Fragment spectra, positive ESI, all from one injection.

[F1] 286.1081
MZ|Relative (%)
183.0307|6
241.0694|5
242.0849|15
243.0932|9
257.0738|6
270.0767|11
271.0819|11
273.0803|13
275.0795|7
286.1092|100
The ion is C16H16NO4+. This scan alone may not settle the call. Retention 6.3 min.

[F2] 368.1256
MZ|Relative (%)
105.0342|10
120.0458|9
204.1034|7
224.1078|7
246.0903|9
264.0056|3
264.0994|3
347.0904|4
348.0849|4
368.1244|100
Ion formula probably C22H19NNaO3+. Another ion of the same compound would help confirm this. Retention 6.3 min.

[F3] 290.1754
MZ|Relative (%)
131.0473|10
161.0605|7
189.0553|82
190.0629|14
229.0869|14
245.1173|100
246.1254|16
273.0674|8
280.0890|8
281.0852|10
The ion is C17H24NO3+. This scan alone may not settle the call. Retention 6.3 min.
Peak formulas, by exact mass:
- 161.0605 C10H9O2+ (loss of C7H15NO)
- 189.0553 C11H9O3+ (loss of C6H15N)
- 245.1173 C15H17O3+ (loss of C2H7N)

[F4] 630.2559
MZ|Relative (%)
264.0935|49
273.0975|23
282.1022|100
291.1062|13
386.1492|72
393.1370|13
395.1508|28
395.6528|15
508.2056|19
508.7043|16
Tentative formulas, best first: C32H40NO12+ (score 0.09, explains 87%). Retention 6.3 min.

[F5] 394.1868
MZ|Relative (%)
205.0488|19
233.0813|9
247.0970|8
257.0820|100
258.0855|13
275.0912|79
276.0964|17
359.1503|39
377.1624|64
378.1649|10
Likely formula C20H24O7 ([M+NH4]+, ion C20H28NO7+). Likely class: Coumarins and derivatives. Retention 6.4 min.
Chance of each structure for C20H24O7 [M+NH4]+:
- 0.06 Grandmarin isovalerate, COc1cc2c(c3oc(=O)ccc13)C(O)C(OC(=O)CC(C)C)C(C)(C)O2
- 0.04 COc1ccc2ccc(=O)oc2c1C1OC1C(C)(O)COC(=O)CC(C)C
- 0.90 none of these
Peak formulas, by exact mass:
- 205.0488 C11H9O4+ (loss of C9H19NO3)
- 233.0813 C13H13O4+ (loss of C7H15NO3)
- 247.0970 C14H15O4+ (loss of C6H13NO3)
- 275.0912 C15H15O5+ (loss of C5H13NO2)
- 359.1503 C20H23O6+ (loss of H2O + NH3)
- 377.1624 C20H25O7+ (loss of NH3)

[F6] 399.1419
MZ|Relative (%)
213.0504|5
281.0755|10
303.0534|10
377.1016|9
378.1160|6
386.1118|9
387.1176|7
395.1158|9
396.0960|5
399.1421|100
Ion formula probably C20H24NaO7+. This scan alone may not settle the call. Retention 6.4 min.

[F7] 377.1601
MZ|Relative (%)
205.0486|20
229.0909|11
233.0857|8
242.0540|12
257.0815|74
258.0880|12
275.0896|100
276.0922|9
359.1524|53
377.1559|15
The ion is C20H25O7+. This scan alone may not settle the call. Retention 6.4 min.
Peak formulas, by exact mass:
- 205.0486 C11H9O4+ (loss of C9H16O3)
- 257.0815 C15H13O4+ (loss of C5H12O3)
- 275.0896 C15H15O5+ (loss of C5H10O2)
- 377.1559 precursor

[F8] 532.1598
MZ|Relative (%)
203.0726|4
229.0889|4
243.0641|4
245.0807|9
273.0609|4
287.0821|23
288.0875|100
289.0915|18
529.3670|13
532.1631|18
Likely formula C29H25NO9 ([M+H]+, ion C29H26NO9+). Retention 6.4 min.
Chance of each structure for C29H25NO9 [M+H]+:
- 0.45 COc1cc(O)c2c(=O)c3ccc(O)c(OC4c5c(ccc6ccc(=O)oc56)OC(C)(C)C4O)c3n(C)c2c1
- 0.55 none of these
Peak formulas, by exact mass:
- 243.0641 C14H11O4+
- 245.0807 C14H13O4+
- 273.0609 C11H13O8+
- 288.0875 C15H14NO5+
- 532.1631 precursor

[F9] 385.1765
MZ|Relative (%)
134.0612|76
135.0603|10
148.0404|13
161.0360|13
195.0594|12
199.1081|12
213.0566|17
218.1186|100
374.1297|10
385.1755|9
Likely formula C21H24N2O5 ([M+H]+, ion C21H25N2O5+). Retention 6.4 min.
Peak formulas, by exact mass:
- 134.0612 C8H8NO+
- 148.0404 C8H6NO2+
- 199.1081 C9H15N2O3+ (loss of C12H10O2)
- 218.1186 C13H16NO2+ (loss of C8H9NO3)
- 385.1755 precursor

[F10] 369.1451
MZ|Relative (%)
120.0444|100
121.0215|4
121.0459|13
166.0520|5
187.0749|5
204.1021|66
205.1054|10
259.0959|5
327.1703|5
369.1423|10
Likely formula C20H20N2O5 ([M+H]+, ion C20H21N2O5+). Retention 6.4 min.
Peak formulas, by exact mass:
- 120.0444 C7H6NO+
- 187.0749 C12H11O2+ (loss of C8H10N2O3)
- 204.1021 C12H14NO2+ (loss of C8H7NO3)
- 259.0959 C15H15O4+ (loss of C5H6N2O)
- 369.1423 precursor

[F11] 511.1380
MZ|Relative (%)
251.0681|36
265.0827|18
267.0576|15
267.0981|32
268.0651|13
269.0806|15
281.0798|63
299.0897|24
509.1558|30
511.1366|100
Likely formula C28H24O8 ([M+Na]+, ion C28H24NaO8+). Another ion of the same compound would help confirm this. Retention 6.4 min.
Peak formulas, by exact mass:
- 265.0827 C15H14NaO3+
- 267.0981 C15H16NaO3+
- 269.0806 C16H13O4+
- 511.1366 precursor

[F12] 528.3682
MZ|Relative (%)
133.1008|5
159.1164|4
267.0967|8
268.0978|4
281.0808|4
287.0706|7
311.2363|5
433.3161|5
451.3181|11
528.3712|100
Ion formula probably C32H50NO5+. Retention 6.5 min.

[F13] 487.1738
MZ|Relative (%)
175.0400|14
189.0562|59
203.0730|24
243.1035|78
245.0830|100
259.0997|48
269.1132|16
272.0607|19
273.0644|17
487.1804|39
Ion formula probably C29H27O7+. Another ion of the same compound would help confirm this. Retention 6.5 min.

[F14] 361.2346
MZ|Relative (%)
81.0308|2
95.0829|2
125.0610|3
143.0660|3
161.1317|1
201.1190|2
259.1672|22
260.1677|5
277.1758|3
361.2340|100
Likely formula C20H34O4 ([M+Na]+, ion C20H34NaO4+). Likely class: Prenol lipids. Retention 6.5 min.
Peak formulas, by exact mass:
- 81.0308 C3H6NaO+
- 161.1317 C12H17+
- 277.1758 C15H26NaO3+ (loss of C5H8O)
- 361.2340 precursor

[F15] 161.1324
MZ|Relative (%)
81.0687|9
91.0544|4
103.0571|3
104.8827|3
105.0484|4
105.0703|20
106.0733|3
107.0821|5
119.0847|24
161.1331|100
The ion is C12H17+. This scan alone may not settle the call. Retention 6.5 min.
Peak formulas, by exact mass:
- 81.0687 C6H9+ (loss of C6H8)
- 91.0544 C7H7+ (loss of C5H10)
- 105.0703 C8H9+ (loss of C4H8)
- 119.0847 C9H11+ (loss of C3H6)
- 161.1331 precursor

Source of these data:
Source: Citrus sinensis
Mass spectrometer: maXis 4G
Preparation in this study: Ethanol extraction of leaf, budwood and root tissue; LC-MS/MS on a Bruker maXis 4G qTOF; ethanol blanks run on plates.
Disease rating: 4.5
Setting: orchard grove
Material: Roots
Strain: Parson Brown scion
Extract: ethanol
Genotype: rootstock Sour Orange
Health: Sick
Project: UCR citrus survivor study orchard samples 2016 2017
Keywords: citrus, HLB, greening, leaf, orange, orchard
